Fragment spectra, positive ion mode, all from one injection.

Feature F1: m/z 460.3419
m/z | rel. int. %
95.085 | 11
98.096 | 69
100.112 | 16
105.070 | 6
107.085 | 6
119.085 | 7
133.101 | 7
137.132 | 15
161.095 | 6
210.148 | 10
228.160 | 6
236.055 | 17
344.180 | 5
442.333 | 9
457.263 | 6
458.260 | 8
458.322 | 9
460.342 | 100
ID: Likely formula C28H45NO4 ([M+H]+, ion C28H46NO4+). (p = 0.82). Retention time: 9.9 min.
Peak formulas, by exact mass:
  95.085: C7H11+
  98.096: C6H12N+
  100.112: C6H14N+
  105.070: C8H9+
  107.085: C8H11+
  119.085: C9H11+
  133.101: C10H13+
  161.095: C11H13O+
  210.148: C12H20NO2+
  228.160: C12H22NO3+
  442.333: C28H44NO3+ (H2O lost)
  460.342: C28H46NO4+ precursor

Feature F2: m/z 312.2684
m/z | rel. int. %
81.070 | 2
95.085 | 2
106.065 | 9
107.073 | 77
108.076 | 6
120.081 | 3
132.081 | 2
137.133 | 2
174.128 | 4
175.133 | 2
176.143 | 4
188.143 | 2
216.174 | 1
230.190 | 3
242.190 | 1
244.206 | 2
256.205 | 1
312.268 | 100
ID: Likely formula C22H33N ([M+H]+, ion C22H34N+). (p = 0.76). Retention time: 9.7 min.
Peak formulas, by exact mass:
  106.065: C7H8N+
  120.081: C8H10N+
  174.128: C12H16N+
  176.143: C12H18N+
  230.190: C16H24N+ (C6H10 lost)
  312.268: C22H34N+ precursor

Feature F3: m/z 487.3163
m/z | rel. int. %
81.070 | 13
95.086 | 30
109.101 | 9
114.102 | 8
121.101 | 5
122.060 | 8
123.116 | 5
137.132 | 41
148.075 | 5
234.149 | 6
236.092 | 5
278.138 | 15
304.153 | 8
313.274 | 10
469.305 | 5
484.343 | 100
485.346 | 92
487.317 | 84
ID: Low-mass fragments fit 109.101 C8H13+, 95.086 C7H11+, 81.070 C6H9+. No formula scored well. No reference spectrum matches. Retention time: 9.8 min.

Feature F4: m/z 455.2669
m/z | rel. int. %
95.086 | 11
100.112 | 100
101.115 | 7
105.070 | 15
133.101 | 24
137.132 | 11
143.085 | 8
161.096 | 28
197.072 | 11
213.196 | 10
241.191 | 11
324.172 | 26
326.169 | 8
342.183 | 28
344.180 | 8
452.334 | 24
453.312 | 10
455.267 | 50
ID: Low-mass fragments fit 133.101 C10H13+, 105.070 C8H9+, 100.112 C6H14N+, 95.086 C7H11+. No formula scored well. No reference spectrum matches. Retention time: 9.9 min.

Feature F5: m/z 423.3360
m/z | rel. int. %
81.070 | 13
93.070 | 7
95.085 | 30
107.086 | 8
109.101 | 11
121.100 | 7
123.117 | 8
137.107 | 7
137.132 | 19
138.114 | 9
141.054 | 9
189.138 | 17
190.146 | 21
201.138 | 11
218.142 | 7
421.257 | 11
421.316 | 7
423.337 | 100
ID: Low-mass fragments fit 137.107 C8H13N2+, 107.086 C8H11+, 95.085 C7H11+, 93.070 C7H9+, 81.070 C6H9+. Formula candidates: C28H43N2O+ (score 0.41, explains 82%). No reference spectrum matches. Retention time: 9.9 min.

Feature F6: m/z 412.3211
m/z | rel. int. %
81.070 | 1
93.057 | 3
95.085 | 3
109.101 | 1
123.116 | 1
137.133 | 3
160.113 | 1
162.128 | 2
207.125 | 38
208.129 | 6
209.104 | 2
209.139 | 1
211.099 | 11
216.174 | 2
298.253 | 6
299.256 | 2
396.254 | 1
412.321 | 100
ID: Best ion formula, uncertain: C27H42NO2+. (p = 0.82). Retention time: 9.8 min.
Peak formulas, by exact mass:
  95.085: C7H11+
  162.128: C11H16N+
  298.253: C21H32N+
  412.321: C27H42NO2+ precursor

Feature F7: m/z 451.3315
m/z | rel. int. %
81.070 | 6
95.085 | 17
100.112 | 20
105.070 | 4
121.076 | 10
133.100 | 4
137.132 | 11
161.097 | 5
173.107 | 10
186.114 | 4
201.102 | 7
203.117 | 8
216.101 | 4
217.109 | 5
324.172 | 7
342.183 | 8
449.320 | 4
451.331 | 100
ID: Low-mass fragments fit 105.070 C8H9+, 100.112 C6H14N+, 95.085 C7H11+, 81.070 C6H9+. Formula candidates: C29H43N2O2+ (score 0.29, explains 85%). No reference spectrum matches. Retention time: 9.9 min.

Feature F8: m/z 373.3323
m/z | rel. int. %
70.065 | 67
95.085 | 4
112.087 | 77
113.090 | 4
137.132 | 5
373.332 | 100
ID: Low-mass fragments fit 95.085 C7H11+, 70.065 C4H8N+. Often a marker: 70.065 (proline immonium); isomers are possible. Formula candidates: C23H41N4+ (score 0.21, explains 92%). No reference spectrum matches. Retention time: 9.9 min.

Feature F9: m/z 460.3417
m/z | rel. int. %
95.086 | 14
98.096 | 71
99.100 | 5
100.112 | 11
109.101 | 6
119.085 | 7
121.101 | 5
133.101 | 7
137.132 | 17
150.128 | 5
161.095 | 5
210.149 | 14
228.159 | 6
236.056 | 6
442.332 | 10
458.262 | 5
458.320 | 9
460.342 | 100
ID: Likely formula C28H45NO4 ([M+H]+, ion C28H46NO4+). (p = 0.83). Retention time: 9.9 min.
Peak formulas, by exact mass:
  95.086: C7H11+
  98.096: C6H12N+
  100.112: C6H14N+
  109.101: C8H13+
  119.085: C9H11+
  133.101: C10H13+
  150.128: C10H16N+
  161.095: C11H13O+
  210.149: C12H20NO2+
  228.159: C12H22NO3+
  442.332: C28H44NO3+ (H2O lost)
  460.342: C28H46NO4+ precursor

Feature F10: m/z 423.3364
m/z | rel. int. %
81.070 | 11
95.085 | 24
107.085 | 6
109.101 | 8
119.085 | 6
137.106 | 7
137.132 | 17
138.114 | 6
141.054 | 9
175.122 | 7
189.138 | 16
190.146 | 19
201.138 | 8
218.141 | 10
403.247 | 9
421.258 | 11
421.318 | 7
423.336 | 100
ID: Low-mass fragments fit 109.101 C8H13+, 95.085 C7H11+, 81.070 C6H9+. Formula candidates: C28H43N2O+ (score 0.29, explains 85%). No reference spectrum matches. Retention time: 9.8 min.

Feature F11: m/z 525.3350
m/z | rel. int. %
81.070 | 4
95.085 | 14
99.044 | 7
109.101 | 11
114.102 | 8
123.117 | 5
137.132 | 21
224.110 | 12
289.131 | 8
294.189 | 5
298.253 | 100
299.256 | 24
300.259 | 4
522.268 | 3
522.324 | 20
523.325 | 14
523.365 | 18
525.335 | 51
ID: Low-mass fragments fit 109.101 C8H13+, 95.085 C7H11+. No formula scored well. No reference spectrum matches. Retention time: 9.7 min.

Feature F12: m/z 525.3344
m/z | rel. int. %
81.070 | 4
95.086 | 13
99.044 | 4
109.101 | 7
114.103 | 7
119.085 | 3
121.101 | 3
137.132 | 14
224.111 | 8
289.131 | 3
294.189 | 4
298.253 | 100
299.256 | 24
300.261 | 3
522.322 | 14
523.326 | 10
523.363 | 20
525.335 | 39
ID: Low-mass fragments fit 109.101 C8H13+, 95.086 C7H11+. No formula scored well. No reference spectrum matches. Retention time: 9.7 min.

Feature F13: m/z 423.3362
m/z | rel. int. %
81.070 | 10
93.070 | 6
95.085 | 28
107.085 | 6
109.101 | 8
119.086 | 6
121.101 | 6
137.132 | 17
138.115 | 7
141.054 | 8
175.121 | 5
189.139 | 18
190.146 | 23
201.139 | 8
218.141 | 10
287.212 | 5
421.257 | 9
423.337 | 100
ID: Low-mass fragments fit 119.086 C9H11+, 109.101 C8H13+, 107.085 C8H11+, 95.085 C7H11+, 93.070 C7H9+, 81.070 C6H9+. Formula candidates: C28H43N2O+ (score 0.33, explains 83%). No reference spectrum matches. Retention time: 9.9 min.

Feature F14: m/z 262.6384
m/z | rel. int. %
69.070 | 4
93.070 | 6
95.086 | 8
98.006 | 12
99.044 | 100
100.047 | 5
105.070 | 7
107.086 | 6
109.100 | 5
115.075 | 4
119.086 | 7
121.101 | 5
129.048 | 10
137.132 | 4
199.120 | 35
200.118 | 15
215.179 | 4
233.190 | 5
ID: No formula scored well. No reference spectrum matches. Retention time: 9.9 min.

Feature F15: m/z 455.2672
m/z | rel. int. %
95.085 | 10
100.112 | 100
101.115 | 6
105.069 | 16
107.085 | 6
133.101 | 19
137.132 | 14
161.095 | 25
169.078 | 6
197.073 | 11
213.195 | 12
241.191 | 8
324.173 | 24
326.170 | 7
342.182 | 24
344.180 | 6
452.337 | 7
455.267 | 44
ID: Low-mass fragments fit 133.101 C10H13+, 107.085 C8H11+, 100.112 C6H14N+, 95.085 C7H11+. No formula scored well. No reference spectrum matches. Retention time: 9.9 min.

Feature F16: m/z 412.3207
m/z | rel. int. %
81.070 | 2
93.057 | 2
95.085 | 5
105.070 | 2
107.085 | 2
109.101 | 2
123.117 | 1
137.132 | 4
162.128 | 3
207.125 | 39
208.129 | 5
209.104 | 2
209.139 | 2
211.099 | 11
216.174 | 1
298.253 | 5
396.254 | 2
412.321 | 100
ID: Best ion formula, uncertain: C27H42NO2+. (p = 0.82). Retention time: 9.8 min.
Peak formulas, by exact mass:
  81.070: C6H9+
  95.085: C7H11+
  105.070: C8H9+
  109.101: C8H13+
  162.128: C11H16N+
  298.253: C21H32N+
  412.321: C27H42NO2+ precursor

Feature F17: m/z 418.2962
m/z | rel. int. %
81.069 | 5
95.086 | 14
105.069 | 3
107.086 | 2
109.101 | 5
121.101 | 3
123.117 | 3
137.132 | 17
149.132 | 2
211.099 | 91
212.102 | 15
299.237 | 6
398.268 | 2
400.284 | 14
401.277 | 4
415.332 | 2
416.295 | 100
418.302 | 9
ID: Best ion formula, uncertain: C25H40NO4+. (p = 0.51). Retention time: 9.8 min.
Peak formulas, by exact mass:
  81.069: C6H9+
  95.086: C7H11+
  109.101: C8H13+
  299.237: C21H31O+
  400.284: C25H38NO3+ (H2O lost)

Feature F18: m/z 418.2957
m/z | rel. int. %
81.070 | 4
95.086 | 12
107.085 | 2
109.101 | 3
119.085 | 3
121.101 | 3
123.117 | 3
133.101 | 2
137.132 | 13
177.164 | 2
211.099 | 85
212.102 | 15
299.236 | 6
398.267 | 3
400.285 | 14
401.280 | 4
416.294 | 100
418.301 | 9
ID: Best ion formula, uncertain: C25H40NO4+. (p = 0.51). Retention time: 9.9 min.
Peak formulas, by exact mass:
  81.070: C6H9+
  95.086: C7H11+
  299.236: C21H31O+
  400.285: C25H38NO3+ (H2O lost)

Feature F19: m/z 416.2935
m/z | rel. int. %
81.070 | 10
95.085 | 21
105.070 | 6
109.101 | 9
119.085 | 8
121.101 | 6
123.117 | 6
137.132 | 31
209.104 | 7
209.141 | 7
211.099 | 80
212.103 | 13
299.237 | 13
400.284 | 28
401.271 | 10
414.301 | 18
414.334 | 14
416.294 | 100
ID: Low-mass fragments fit 119.085 C9H11+, 109.101 C8H13+, 105.070 C8H9+, 95.085 C7H11+, 81.070 C6H9+. No formula scored well. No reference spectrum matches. Retention time: 9.7 min.

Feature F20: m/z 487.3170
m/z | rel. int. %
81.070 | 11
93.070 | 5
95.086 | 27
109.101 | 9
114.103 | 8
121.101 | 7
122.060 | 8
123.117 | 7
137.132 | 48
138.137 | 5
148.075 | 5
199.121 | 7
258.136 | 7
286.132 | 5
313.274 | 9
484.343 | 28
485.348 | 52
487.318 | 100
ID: Low-mass fragments fit 109.101 C8H13+, 95.086 C7H11+, 93.070 C7H9+, 81.070 C6H9+. No formula scored well. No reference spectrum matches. Retention time: 9.8 min.

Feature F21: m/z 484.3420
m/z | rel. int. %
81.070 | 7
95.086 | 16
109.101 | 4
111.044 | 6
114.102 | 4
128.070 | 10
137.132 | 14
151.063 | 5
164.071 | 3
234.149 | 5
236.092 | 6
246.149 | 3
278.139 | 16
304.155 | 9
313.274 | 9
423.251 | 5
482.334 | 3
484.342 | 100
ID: Low-mass fragments fit 109.101 C8H13+, 95.086 C7H11+, 81.070 C6H9+. Formula candidates: C30H46NO4+ (score 0.47, explains 84%). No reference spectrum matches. Retention time: 9.9 min.

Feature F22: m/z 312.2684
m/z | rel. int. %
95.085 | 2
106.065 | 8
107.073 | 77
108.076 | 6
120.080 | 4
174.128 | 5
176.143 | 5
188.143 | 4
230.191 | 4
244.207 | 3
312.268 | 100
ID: Likely formula C22H33N ([M+H]+, ion C22H34N+). (p = 0.76). Retention time: 9.7 min.
Peak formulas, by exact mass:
  106.065: C7H8N+
  120.080: C8H10N+
  174.128: C12H16N+
  176.143: C12H18N+
  188.143: C13H18N+
  230.191: C16H24N+ (C6H10 lost)
  312.268: C22H34N+ precursor

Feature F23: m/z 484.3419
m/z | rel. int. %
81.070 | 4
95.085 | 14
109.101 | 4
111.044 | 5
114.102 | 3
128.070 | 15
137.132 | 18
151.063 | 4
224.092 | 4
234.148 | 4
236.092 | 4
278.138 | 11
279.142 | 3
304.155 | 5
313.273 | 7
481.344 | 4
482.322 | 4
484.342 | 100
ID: Formula candidates: C30H46NO4+ (score 0.56, explains 84%). Assuming C30H46NO4+: peaks explained: 313.273 C19H37O3+, 304.155 C17H22NO4+, 278.138 C15H20NO4+, 236.092 C12H14NO4+, 234.148 C14H20NO2+, 224.092 C11H14NO4+, 128.070 C6H10NO2+, 111.044 C6H7O2+, 109.101 C8H13+, 95.085 C7H11+, 81.070 C6H9+. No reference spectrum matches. Retention time: 9.8 min.

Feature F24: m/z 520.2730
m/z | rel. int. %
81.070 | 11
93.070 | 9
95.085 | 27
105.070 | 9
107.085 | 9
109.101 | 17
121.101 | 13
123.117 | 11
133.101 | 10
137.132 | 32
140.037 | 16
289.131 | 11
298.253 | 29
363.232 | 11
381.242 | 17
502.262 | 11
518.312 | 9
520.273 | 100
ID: Neutral losses: H2O to 502.262. Low-mass fragments fit 107.085 C8H11+, 105.070 C8H9+, 95.085 C7H11+, 93.070 C7H9+, 81.070 C6H9+. Formula candidates: C28H42NO6S+ (score 0.50, explains 96%). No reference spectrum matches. Retention time: 9.7 min.

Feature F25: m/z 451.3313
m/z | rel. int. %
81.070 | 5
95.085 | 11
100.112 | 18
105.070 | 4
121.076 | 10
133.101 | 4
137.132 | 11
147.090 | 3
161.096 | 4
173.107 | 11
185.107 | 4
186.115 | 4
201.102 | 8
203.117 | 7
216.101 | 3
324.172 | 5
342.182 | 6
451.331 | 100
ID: Low-mass fragments fit 133.101 C10H13+, 105.070 C8H9+, 100.112 C6H14N+, 95.085 C7H11+, 81.070 C6H9+. Formula candidates: C29H43N2O2+ (score 0.26, explains 90%). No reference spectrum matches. Retention time: 9.9 min.

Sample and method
Organism or sample type: Dictyonella (sponge)
Run details: setting: Solomon Islands; method: C18 reversed phase, positive ESI, Bruker ImpactII Qq-TOF; extract: dichloromethane-methanol (1:1); material: frozen sponge tissue
Project: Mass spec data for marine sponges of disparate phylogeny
